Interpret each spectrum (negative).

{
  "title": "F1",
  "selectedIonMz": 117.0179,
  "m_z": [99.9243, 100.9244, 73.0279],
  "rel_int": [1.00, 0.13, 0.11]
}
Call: Reads as inorganic or metal-containing ion. Estimated probability 0.80. The spectrum may be mixed. Retention time: 1309 s. CE 21.5.

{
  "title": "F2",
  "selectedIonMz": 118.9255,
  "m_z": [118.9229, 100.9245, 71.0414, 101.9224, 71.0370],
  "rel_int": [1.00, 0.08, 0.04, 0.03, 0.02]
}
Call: Reads as inorganic or metal-containing ion. A better scan would help confirm this. Estimated probability 0.78. Retention time: 1309 s. CE 21.5.

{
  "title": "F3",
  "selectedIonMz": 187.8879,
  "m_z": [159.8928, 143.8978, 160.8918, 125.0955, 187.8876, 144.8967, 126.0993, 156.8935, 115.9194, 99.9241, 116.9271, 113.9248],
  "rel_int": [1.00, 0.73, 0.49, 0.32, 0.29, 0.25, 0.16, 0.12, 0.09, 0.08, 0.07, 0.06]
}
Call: Reads as inorganic or metal-containing ion. Estimated probability 0.80. Retention time: 1309 s. CE 21.5.

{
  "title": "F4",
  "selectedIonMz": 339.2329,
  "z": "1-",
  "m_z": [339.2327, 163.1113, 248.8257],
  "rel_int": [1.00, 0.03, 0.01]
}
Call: [M-H]- of C23H32O2, probably 2,2`-Methylenebis(6-tert-butyl-p-cresol), Cc1cc(Cc2cc(C)cc(C(C)(C)C)c2O)c(O)c(C(C)(C)C)c1. Retention time: 1310 s. CE 21.5.

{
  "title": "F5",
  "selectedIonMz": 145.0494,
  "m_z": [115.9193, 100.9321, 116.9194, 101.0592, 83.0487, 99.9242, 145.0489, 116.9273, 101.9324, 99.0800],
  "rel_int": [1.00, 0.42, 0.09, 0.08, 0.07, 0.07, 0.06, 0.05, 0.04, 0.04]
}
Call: Reads as inorganic or metal-containing ion. Estimated probability 0.80. The spectrum may be mixed. Retention time: 1310 s. CE 21.5.

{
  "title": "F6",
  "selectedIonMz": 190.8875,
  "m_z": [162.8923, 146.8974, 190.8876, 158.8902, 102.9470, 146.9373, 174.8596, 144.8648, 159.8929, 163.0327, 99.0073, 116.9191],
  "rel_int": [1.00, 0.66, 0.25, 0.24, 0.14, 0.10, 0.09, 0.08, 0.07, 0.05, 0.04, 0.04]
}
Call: Reads as inorganic or metal-containing ion. Estimated probability 0.80. The spectrum may be mixed. Retention time: 1311 s. CE 21.5.

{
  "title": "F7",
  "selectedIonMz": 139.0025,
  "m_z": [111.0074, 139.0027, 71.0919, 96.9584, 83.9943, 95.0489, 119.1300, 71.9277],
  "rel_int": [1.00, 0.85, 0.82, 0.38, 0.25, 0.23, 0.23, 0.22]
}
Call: Reads as inorganic or metal-containing ion. A better scan would help confirm this. Estimated probability 0.78. The spectrum may be mixed. Retention time: 1311 s. CE 21.5.

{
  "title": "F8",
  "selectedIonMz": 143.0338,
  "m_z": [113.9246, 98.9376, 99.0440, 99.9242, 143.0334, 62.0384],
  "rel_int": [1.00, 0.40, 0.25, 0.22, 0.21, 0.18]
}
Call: Reads as inorganic or metal-containing ion. A better scan would help confirm this. Estimated probability 0.78. The spectrum may be mixed. Retention time: 1311 s. CE 21.5.

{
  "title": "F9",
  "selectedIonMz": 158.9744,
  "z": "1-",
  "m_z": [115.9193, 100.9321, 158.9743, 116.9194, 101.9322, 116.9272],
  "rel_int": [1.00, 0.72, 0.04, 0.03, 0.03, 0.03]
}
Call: Reads as inorganic or metal-containing ion. Estimated probability 0.80. Retention time: 1312 s. CE 21.5.

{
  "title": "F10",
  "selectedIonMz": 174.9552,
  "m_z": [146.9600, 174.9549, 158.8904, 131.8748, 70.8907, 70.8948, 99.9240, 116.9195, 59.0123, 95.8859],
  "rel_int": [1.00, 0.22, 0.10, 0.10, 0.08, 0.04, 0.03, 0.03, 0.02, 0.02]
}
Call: Reads as inorganic or metal-containing ion. Estimated probability 0.80. Retention time: 1312 s. CE 21.5.

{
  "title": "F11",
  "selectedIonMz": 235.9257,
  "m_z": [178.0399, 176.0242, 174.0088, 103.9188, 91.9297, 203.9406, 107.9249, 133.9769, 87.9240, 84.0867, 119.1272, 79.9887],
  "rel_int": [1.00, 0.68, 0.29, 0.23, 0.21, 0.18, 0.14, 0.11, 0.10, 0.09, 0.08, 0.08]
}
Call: Reads as inorganic or metal-containing ion. Estimated probability 0.80. Retention time: 1312 s. CE 21.5.

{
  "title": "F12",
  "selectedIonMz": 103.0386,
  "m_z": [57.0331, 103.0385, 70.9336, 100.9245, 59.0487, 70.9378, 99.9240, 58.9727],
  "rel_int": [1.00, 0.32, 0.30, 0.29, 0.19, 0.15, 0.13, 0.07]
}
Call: Mass differences fit CO2 to 59.0487, CH2O2 to 57.0331. Retention time: 1312 s. CE 21.5.

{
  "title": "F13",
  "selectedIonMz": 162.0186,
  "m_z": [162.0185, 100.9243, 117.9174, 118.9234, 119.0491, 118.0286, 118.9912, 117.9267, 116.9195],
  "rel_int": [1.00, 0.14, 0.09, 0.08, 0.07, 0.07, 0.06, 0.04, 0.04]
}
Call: Reads as inorganic or metal-containing ion. Estimated probability 0.80. The spectrum may be mixed. Retention time: 1313 s. CE 21.5.

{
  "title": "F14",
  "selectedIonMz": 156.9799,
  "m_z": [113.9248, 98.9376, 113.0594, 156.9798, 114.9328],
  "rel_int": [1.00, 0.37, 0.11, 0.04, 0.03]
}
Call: Reads as inorganic or metal-containing ion. Estimated probability 0.80. Retention time: 1313 s. CE 21.5.

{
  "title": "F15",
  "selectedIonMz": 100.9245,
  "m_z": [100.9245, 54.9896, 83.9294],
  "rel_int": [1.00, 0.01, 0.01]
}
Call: Reads as inorganic or metal-containing ion. A better scan would help confirm this. Estimated probability 0.78. The spectrum may be mixed. Retention time: 1314 s. CE 21.5.

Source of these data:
Organism: Solanum lycopersicum
Acquired on: Thermo Q Exactive Plus Orbitrap
Extract: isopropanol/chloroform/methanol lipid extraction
Method: C30 reversed phase, negative mode
Treatment: hypoxia (48 h waterlogging)
Strain: Moneymaker
Material: roots
Run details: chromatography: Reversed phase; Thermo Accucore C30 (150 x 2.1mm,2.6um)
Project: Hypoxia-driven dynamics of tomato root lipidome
